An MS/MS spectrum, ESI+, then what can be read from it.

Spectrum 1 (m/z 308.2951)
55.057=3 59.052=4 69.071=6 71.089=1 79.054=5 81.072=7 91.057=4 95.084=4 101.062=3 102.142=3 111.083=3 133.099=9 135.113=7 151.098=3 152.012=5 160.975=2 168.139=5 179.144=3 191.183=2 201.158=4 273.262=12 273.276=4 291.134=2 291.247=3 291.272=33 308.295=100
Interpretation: By mass alone: 79.054 C6H7+, 69.071 C5H9+. Eluted at 3.0 min.

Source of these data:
Organism or sample type: Homo sapiens
This injection: clinical group: metabolic syndrome; material: plasma; time: visit 1
Project: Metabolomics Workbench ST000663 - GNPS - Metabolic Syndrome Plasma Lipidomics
